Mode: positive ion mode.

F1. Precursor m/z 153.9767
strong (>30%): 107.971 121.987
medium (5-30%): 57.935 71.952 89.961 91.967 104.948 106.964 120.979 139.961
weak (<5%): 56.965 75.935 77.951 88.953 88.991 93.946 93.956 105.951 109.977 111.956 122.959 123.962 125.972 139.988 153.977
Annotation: Reads as inorganic or metal-containing ion. Observed at 24.6 min.

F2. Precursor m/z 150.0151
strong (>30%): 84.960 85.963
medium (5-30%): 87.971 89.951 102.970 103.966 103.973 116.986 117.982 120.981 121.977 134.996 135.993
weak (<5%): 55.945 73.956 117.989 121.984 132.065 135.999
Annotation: Reads as inorganic or metal-containing ion. Observed at 24.7 min.

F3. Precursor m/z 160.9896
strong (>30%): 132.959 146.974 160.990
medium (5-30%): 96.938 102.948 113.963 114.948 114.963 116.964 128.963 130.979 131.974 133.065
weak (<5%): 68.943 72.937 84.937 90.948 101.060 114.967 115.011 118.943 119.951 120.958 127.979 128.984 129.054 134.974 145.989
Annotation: Reads as inorganic or metal-containing ion. Observed at 24.6 min.

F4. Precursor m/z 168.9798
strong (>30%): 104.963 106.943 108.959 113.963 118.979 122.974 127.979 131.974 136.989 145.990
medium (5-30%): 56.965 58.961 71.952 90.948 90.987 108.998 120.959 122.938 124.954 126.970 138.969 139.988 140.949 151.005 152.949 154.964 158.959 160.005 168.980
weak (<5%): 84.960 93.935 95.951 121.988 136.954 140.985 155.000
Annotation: Reads as inorganic or metal-containing ion. A better scan would help confirm this. Observed at 24.6 min.

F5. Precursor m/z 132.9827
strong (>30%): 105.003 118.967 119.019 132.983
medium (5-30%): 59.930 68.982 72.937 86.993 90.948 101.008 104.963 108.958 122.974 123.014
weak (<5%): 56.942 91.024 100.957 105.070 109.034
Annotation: Reads as inorganic or metal-containing ion. A better scan would help confirm this. Observed at 24.6 min.

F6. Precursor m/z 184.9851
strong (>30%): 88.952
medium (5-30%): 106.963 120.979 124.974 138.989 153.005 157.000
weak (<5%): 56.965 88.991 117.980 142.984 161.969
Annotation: Reads as inorganic or metal-containing ion. Observed at 24.6 min.

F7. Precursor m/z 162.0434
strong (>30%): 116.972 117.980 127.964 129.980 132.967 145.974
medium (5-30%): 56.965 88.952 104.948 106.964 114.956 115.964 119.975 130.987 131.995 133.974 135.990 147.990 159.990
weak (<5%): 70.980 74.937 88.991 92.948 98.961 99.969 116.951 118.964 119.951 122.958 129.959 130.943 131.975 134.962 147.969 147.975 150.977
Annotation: Reads as inorganic or metal-containing ion. Observed at 24.5 min.

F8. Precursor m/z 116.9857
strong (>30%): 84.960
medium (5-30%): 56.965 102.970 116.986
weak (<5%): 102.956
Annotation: Reads as inorganic or metal-containing ion. Observed at 24.6 min.

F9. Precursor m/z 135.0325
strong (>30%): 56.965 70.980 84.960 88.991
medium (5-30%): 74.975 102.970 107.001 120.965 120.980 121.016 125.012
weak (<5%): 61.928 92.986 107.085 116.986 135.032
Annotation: Probably not a sample metabolite as such: calcium adduct ion, CaC3H11O3+. A better scan would help confirm this. Observed at 24.5 min.

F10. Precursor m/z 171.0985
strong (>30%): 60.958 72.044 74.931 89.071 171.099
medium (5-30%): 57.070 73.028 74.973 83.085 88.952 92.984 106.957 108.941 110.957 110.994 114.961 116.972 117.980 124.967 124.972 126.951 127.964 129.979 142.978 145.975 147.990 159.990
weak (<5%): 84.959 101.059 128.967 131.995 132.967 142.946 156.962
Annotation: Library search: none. Formula: undetermined. By mass alone: 57.070 C4H9+. Observed at 24.5 min.

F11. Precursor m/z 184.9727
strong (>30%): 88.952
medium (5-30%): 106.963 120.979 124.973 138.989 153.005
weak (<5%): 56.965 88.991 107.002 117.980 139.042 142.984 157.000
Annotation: Reads as inorganic or metal-containing ion. Observed at 24.6 min.

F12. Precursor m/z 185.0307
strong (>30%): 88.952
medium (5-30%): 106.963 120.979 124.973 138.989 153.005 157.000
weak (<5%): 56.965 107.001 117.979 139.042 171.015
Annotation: Reads as inorganic or metal-containing ion. Observed at 24.6 min.

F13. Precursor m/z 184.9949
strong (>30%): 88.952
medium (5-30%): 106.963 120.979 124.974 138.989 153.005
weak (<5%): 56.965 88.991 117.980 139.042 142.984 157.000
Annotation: Reads as inorganic or metal-containing ion. Observed at 24.6 min.

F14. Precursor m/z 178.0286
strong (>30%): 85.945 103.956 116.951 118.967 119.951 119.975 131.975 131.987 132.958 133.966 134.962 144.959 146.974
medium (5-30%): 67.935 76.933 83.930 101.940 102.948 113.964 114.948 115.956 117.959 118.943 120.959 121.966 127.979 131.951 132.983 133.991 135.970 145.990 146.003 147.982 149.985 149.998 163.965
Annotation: Reads as inorganic or metal-containing ion. Observed at 24.6 min.

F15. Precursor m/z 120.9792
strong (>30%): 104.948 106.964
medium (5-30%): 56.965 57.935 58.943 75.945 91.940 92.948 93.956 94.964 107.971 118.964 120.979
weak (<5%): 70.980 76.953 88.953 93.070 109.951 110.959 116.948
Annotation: Reads as inorganic or metal-containing ion. Observed at 24.6 min.

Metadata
MS platform: Q Exactive HF
Sample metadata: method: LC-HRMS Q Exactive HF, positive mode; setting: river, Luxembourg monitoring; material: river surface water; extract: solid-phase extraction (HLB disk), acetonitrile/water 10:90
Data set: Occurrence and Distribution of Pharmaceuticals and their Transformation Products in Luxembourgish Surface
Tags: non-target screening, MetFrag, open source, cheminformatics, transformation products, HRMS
